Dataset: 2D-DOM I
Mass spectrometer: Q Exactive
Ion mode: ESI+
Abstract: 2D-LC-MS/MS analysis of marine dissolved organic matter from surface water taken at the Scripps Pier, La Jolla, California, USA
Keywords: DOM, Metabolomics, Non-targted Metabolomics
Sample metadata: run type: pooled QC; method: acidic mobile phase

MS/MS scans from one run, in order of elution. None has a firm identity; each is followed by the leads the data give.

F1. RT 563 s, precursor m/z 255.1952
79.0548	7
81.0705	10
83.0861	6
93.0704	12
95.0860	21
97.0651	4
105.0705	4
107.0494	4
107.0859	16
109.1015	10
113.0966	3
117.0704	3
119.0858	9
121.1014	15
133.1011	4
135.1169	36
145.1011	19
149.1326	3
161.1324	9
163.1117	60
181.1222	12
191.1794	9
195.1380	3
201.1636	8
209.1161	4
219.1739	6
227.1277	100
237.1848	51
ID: Composition C15H27O3+; not identified further. Much of the strong signal is not assigned to this ion.

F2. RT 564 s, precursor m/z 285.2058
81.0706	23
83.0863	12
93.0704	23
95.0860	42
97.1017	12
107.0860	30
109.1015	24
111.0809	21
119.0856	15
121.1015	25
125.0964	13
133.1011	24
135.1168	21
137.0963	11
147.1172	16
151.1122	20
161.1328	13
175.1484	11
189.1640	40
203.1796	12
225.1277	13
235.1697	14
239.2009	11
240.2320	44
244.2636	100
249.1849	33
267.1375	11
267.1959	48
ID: Composition C16H29O4+; not identified further.
Annotated peaks: 81.0706 = C6H9+; 83.0863 = C6H11+; 93.0704 = C7H9+ (C9H20O4 lost); 95.0860 = C7H11+ (C9H18O4 lost); 97.1017 = C7H13+ (C9H16O4 lost); 107.0860 = C8H11+ (C8H18O4 lost); 109.1015 = C8H13+ (C8H16O4 lost); 111.0809 = C7H11O+ (C9H18O3 lost); 119.0856 = C9H11+ (C7H18O4 lost); 121.1015 = C9H13+ (C7H16O4 lost); 125.0964 = C8H13O+ (C8H16O3 lost); 133.1011 = C10H13+ (C6H16O4 lost); 135.1168 = C10H15+ (C6H14O4 lost); 137.0963 = C9H13O+ (C7H16O3 lost); 147.1172 = C11H15+ (C5H14O4 lost); 151.1122 = C10H15O+ (C6H14O3 lost); 175.1484 = C13H19+ (C3H10O4 lost); 189.1640 = C14H21+ (C2H8O4 lost); 203.1796 = C15H23+ (CH6O4 lost); 235.1697 = C15H23O2+ (CH6O2 lost); 239.2009 = C15H27O2+ (CH2O2 lost); 249.1849 = C16H25O2+ (2 H2O lost); 267.1959 = C16H27O3+ (H2O lost)

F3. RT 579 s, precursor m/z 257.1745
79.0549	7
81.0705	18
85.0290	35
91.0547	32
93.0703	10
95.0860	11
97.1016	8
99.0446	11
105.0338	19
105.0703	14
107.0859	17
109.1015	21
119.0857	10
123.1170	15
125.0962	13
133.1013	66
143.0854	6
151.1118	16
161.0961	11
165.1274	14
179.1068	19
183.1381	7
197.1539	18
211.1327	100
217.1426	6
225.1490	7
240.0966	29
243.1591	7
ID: C14H25O4+; most likely C14H24O4 as [M+H]+. No structure assigned.
Annotated peaks: 79.0549 = C6H7+ (C8H18O4 lost); 81.0705 = C6H9+ (C8H16O4 lost); 85.0290 = C4H5O2+ (C10H20O2 lost); 91.0547 = C7H7+ (C7H18O4 lost); 93.0703 = C7H9+ (C7H16O4 lost); 95.0860 = C7H11+ (C7H14O4 lost); 97.1016 = C7H13+ (C7H12O4 lost); 99.0446 = C5H7O2+ (C9H18O2 lost); 105.0338 = C7H5O+ (C7H20O3 lost); 105.0703 = C8H9+ (C6H16O4 lost); 107.0859 = C8H11+ (C6H14O4 lost); 109.1015 = C8H13+ (C6H12O4 lost); 119.0857 = C9H11+ (C5H14O4 lost); 123.1170 = C9H15+ (C5H10O4 lost); 125.0962 = C8H13O+ (C6H12O3 lost); 133.1013 = C10H13+ (C4H12O4 lost); 143.0854 = C11H11+ (C3H14O4 lost); 151.1118 = C10H15O+ (C4H10O3 lost); 161.0961 = C11H13O+ (C3H12O3 lost); 165.1274 = C11H17O+ (C3H8O3 lost); 179.1068 = C11H15O2+ (C3H10O2 lost); 183.1381 = C11H19O2+ (C3H6O2 lost); 197.1539 = C12H21O2+ (C2H4O2 lost); 211.1327 = C12H19O3+ (C2H6O lost); 225.1490 = C13H21O3+ (CH4O lost); 243.1591 = C13H23O4+ (CH2 lost)

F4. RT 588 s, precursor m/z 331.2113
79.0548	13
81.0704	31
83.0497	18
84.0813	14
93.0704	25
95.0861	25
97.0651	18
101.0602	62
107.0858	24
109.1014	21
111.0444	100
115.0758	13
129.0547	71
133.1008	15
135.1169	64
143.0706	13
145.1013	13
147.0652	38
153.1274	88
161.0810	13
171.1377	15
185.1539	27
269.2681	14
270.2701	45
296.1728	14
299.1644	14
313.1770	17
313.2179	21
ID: Neutral losses: C6H10O4 to 185.1539. Low-mass fragments fit 161.0810 C7H13O4+, 153.1274 C10H17O+, 143.0706 C7H11O3+, 135.1169 C10H15+, 129.0547 C6H9O3+, 115.0758 C6H11O2+, 111.0444 C6H7O2+, 109.1014 C8H13+, 107.0858 C8H11+, 101.0602 C5H9O2+, 97.0651 C6H9O+, 95.0861 C7H11+, 93.0704 C7H9+, 84.0813 C5H10N+, 83.0497 C5H7O+, 81.0704 C6H9+, 79.0548 C6H7+.

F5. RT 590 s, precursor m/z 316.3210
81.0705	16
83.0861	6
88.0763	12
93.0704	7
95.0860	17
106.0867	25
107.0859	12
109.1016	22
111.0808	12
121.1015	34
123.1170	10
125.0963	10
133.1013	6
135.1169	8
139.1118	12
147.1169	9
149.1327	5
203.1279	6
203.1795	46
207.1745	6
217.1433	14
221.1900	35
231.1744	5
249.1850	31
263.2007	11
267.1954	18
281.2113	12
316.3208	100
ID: Composition C19H42NO2+; not identified further.
Annotated peaks: 81.0705 = C6H9+; 83.0861 = C6H11+; 93.0704 = C7H9+; 95.0860 = C7H11+; 107.0859 = C8H11+; 109.1016 = C8H13+; 111.0808 = C7H11O+; 121.1015 = C9H13+ (C10H29NO2 lost); 123.1170 = C9H15+ (C10H27NO2 lost); 125.0963 = C8H13O+ (C11H29NO lost); 135.1169 = C10H15+ (C9H27NO2 lost); 139.1118 = C9H15O+ (C10H27NO lost); 149.1327 = C11H17+ (C8H25NO2 lost); 316.3208 = C19H42NO2+ precursor

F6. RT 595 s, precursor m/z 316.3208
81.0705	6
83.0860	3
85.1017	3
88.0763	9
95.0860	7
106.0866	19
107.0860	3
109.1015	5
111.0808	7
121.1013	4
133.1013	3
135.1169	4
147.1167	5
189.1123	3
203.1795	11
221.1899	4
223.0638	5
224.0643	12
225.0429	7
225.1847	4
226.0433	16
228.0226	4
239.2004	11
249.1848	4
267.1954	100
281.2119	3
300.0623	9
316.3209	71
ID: Best ion formula, uncertain: C19H42NO2+. A better scan would help confirm this. Much of the strong signal is not assigned to this ion.

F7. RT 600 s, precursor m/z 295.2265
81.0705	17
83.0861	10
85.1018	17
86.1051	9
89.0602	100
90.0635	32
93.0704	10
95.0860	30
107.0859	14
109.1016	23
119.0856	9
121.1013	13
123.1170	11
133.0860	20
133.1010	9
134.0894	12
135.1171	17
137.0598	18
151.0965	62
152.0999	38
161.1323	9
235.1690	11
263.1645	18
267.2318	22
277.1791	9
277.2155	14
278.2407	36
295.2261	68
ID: C18H31O3+; most likely C18H30O3 as [M+H]+. No structure assigned.
Annotated peaks: 81.0705 = C6H9+; 83.0861 = C6H11+; 85.1018 = C6H13+; 93.0704 = C7H9+; 95.0860 = C7H11+; 107.0859 = C8H11+ (C10H20O3 lost); 109.1016 = C8H13+ (C10H18O3 lost); 119.0856 = C9H11+ (C9H20O3 lost); 121.1013 = C9H13+ (C9H18O3 lost); 123.1170 = C9H15+ (C9H16O3 lost); 133.1010 = C10H13+ (C8H18O3 lost); 135.1171 = C10H15+ (C8H16O3 lost); 137.0598 = C8H9O2+ (C10H22O lost); 161.1323 = C12H17+ (C6H14O3 lost); 235.1690 = C15H23O2+ (C3H8O lost); 267.2318 = C17H31O2+ (CO lost); 295.2261 = C18H31O3+ precursor

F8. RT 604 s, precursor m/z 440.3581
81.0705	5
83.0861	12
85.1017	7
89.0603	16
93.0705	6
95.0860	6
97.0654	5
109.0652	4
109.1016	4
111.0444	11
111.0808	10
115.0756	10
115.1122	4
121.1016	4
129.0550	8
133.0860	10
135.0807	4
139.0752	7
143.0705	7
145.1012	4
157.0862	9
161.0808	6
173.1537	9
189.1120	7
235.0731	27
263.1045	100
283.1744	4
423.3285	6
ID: Composition C22H50NO7+; not identified further. A better scan would help confirm this. Much of the strong signal is not assigned to this ion.

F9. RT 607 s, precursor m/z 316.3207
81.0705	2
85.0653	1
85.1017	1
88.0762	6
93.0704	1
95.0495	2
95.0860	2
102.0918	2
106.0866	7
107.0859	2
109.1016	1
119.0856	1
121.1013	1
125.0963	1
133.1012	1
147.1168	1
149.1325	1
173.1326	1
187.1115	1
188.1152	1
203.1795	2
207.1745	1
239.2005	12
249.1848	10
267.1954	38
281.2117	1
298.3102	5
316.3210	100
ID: C19H42NO2+; most likely C19H38O2 as [M+NH4]+. No structure assigned.

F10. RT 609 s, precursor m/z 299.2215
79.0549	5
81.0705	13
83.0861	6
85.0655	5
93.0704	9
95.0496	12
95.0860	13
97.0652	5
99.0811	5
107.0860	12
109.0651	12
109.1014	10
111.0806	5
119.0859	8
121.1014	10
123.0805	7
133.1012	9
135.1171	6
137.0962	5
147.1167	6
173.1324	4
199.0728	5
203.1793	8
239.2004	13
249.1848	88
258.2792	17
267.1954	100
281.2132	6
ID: C17H31O4+; most likely C17H30O4 as [M+H]+. No structure assigned.
Annotated peaks: 79.0549 = C6H7+; 81.0705 = C6H9+; 83.0861 = C6H11+; 85.0655 = C5H9O+; 93.0704 = C7H9+; 95.0496 = C6H7O+; 95.0860 = C7H11+; 97.0652 = C6H9O+; 99.0811 = C6H11O+; 107.0860 = C8H11+ (C9H20O4 lost); 109.0651 = C7H9O+ (C10H22O3 lost); 109.1014 = C8H13+ (C9H18O4 lost); 111.0806 = C7H11O+ (C10H20O3 lost); 119.0859 = C9H11+ (C8H20O4 lost); 121.1014 = C9H13+ (C8H18O4 lost); 123.0805 = C8H11O+ (C9H20O3 lost); 133.1012 = C10H13+ (C7H18O4 lost); 135.1171 = C10H15+ (C7H16O4 lost); 137.0962 = C9H13O+ (C8H18O3 lost); 147.1167 = C11H15+ (C6H16O4 lost); 203.1793 = C15H23+ (C2H8O4 lost); 239.2004 = C15H27O2+ (C2H4O2 lost); 249.1848 = C16H25O2+ (CH6O2 lost); 267.1954 = C16H27O3+ (CH4O lost)

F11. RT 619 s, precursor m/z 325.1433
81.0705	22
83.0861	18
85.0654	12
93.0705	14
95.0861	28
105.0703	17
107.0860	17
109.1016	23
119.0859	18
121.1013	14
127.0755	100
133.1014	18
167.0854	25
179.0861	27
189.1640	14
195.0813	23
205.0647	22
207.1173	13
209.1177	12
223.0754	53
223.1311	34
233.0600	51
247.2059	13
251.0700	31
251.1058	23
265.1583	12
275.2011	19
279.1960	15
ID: C20H21O4+; most likely C20H20O4 as [M+H]+. No structure assigned.
Annotated peaks: 81.0705 = C6H9+; 83.0861 = C6H11+; 85.0654 = C5H9O+; 93.0705 = C7H9+; 95.0861 = C7H11+; 105.0703 = C8H9+; 107.0860 = C8H11+; 109.1016 = C8H13+; 119.0859 = C9H11+; 121.1013 = C9H13+; 127.0755 = C7H11O2+ (C13H10O2 lost); 133.1014 = C10H13+ (C10H8O4 lost); 167.0854 = C13H11+ (C7H10O4 lost); 179.0861 = C14H11+ (C6H10O4 lost); 195.0813 = C14H11O+ (C6H10O3 lost); 205.0647 = C15H9O+ (C5H12O3 lost); 207.1173 = C16H15+ (C4H6O4 lost); 209.1177 = C12H17O3+ (C8H4O lost); 223.0754 = C15H11O2+ (C5H10O2 lost); 251.0700 = C16H11O3+ (C4H10O lost)

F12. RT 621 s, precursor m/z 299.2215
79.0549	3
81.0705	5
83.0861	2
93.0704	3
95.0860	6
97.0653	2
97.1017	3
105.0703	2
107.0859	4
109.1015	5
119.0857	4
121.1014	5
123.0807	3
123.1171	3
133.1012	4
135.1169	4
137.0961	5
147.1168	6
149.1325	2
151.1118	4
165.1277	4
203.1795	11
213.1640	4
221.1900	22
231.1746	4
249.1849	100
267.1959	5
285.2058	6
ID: Tentatively the lipid FA 16:2;O2 methyl ester (C17H30O4, [M+H]+).
Annotated peaks: 81.0705 = C6H9+; 95.0860 = C7H11+; 107.0859 = C8H11+ (C9H20O4 lost); 109.1015 = C8H13+ (C9H18O4 lost); 121.1014 = C9H13+ (C8H18O4 lost); 133.1012 = C10H13+ (C7H18O4 lost); 135.1169 = C10H15+ (C7H16O4 lost); 137.0961 = C9H13O+ (C8H18O3 lost); 147.1168 = C11H15+ (C6H16O4 lost); 151.1118 = C10H15O+ (C7H16O3 lost); 165.1277 = C11H17O+ (C6H14O3 lost); 203.1795 = C15H23+ (C2H8O4 lost); 213.1640 = C16H21+ (CH10O4 lost); 221.1900 = C15H25O+ (C2H6O3 lost); 231.1746 = C16H23O+ (CH8O3 lost); 249.1849 = C16H25O2+ (CH6O2 lost); 267.1959 = C16H27O3+ (CH4O lost); 285.2058 = C16H29O4+ (CH2 lost)

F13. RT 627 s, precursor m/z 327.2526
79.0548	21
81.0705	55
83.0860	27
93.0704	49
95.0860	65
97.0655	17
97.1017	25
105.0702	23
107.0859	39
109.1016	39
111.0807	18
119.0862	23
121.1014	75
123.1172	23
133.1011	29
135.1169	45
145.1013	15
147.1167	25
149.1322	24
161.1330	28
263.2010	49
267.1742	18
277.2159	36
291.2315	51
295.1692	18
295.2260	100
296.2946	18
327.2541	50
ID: C19H35O4+; most likely C19H34O4 as [M+H]+. No structure assigned.
Annotated peaks: 79.0548 = C6H7+; 81.0705 = C6H9+; 83.0860 = C6H11+; 93.0704 = C7H9+; 95.0860 = C7H11+; 97.0655 = C6H9O+; 97.1017 = C7H13+; 105.0702 = C8H9+; 107.0859 = C8H11+; 109.1016 = C8H13+; 111.0807 = C7H11O+; 119.0862 = C9H11+; 121.1014 = C9H13+; 123.1172 = C9H15+; 133.1011 = C10H13+ (C9H22O4 lost); 135.1169 = C10H15+ (C9H20O4 lost); 145.1013 = C11H13+ (C8H22O4 lost); 147.1167 = C11H15+ (C8H20O4 lost); 149.1322 = C11H17+ (C8H18O4 lost); 161.1330 = C12H17+ (C7H18O4 lost); 263.2010 = C17H27O2+ (C2H8O2 lost); 277.2159 = C18H29O2+ (CH6O2 lost); 291.2315 = C19H31O2+ (2 H2O lost); 327.2541 = C19H35O4+ precursor

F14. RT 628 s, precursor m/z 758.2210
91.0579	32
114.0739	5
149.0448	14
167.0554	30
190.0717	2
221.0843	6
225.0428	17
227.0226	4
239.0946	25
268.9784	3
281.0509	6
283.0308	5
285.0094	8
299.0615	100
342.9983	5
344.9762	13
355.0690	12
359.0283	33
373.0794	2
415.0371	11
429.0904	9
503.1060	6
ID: Reads as siloxane background ion.

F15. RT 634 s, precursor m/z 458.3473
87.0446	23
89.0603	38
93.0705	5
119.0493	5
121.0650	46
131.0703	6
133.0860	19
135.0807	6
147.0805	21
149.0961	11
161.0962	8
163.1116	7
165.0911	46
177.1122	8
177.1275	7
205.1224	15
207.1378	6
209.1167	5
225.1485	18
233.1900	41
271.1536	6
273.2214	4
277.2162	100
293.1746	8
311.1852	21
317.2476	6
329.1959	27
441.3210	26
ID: C25H48NO6+; most likely C25H44O6 as [M+NH4]+. No structure assigned.
Annotated peaks: 87.0446 = C4H7O2+; 93.0705 = C7H9+; 119.0493 = C8H7O+; 121.0650 = C8H9O+; 131.0703 = C6H11O3+; 135.0807 = C9H11O+; 147.0805 = C10H11O+; 149.0961 = C10H13O+; 161.0962 = C11H13O+; 163.1116 = C11H15O+; 165.0911 = C10H13O2+; 177.1275 = C12H17O+; 205.1224 = C13H17O2+; 207.1378 = C13H19O2+; 209.1167 = C12H17O3+; 225.1485 = C13H21O3+; 233.1900 = C16H25O+; 271.1536 = C14H23O5+ (C11H25NO lost); 329.1959 = C17H29O6+ (C8H19N lost); 441.3210 = C25H45O6+ (NH3 lost)

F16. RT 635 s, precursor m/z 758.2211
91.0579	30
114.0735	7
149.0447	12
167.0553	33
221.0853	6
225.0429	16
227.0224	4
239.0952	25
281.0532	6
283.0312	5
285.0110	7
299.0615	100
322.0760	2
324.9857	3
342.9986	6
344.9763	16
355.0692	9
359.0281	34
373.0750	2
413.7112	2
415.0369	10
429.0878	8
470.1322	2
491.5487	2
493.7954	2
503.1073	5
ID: Reads as siloxane background ion.

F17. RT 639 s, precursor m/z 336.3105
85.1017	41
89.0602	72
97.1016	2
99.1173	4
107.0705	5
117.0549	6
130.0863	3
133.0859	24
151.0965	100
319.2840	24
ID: Likely Triethylene Glycol Monododecyl Ether, CCCCCCCCCCCCOCCOCCOCCO or a close isomer (C18H38O4, [M+NH4]+). Likely class: Organooxygen compounds.
Possible structures for C18H38O4 [M+NH4]+ (probability): 0.72 Triethylene Glycol Monododecyl Ether, CCCCCCCCCCCCOCCOCCOCCO; 0.06 2-[2-[2-(10-methylundecoxy)ethoxy]ethoxy]ethanol, CC(C)CCCCCCCCCOCCOCCOCCO; 0.05 2-[2-[2-(3-methylundecoxy)ethoxy]ethoxy]ethanol, CCCCCCCCC(C)CCOCCOCCOCCO; 0.04 2-[2-[2-(9-methylundecoxy)ethoxy]ethoxy]ethanol, CCC(C)CCCCCCCCOCCOCCOCCO; 0.03 2-[2-[2-(5-methylundecoxy)ethoxy]ethoxy]ethanol, CCCCCCC(C)CCCCOCCOCCOCCO; 0.10 none of these
Annotated peaks: 85.1017 = C6H13+; 107.0705 = C4H11O3+; 117.0549 = C5H9O3+; 151.0965 = C6H15O4+ (C12H27N lost); 319.2840 = C18H39O4+ (NH3 lost)

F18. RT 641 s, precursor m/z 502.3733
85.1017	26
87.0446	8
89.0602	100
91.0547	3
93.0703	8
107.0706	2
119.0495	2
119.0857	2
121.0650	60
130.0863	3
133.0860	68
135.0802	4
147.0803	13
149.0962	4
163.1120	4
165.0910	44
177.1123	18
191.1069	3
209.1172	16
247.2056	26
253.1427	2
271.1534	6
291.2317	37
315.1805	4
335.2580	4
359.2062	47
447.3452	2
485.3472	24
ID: [M+NH4]+ of C27H48O7; a weak lead is CCCCCCCCCc1ccc(OCCOCCOCCOCCOCCOCCO)cc1 or something close to it. Likely class: Benzene and substituted derivatives.
Possible structures for C27H48O7 [M+NH4]+ (probability): 0.21 CCCCCCC(C)(C)c1ccc(OCCOCCOCCOCCOCCOCCO)cc1; 0.14 CCCCCCCCCc1ccc(OCCOCCOCCOCCOCCOCCO)cc1; 0.65 none of these
Annotated peaks: 85.1017 = C6H13+; 87.0446 = C4H7O2+; 93.0703 = C7H9+; 121.0650 = C8H9O+; 147.0803 = C10H11O+; 149.0962 = C10H13O+; 163.1120 = C11H15O+; 165.0910 = C10H13O2+; 209.1172 = C12H17O3+; 247.2056 = C17H27O+; 315.1805 = C16H27O6+ (C11H25NO lost); 359.2062 = C18H31O7+ (C9H21N lost); 485.3472 = C27H49O7+ (NH3 lost)

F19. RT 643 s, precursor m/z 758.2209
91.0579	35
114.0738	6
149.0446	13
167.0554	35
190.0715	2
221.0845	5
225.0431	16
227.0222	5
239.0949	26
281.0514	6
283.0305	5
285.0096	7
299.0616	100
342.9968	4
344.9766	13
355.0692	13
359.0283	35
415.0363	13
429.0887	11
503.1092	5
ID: Reads as siloxane background ion.
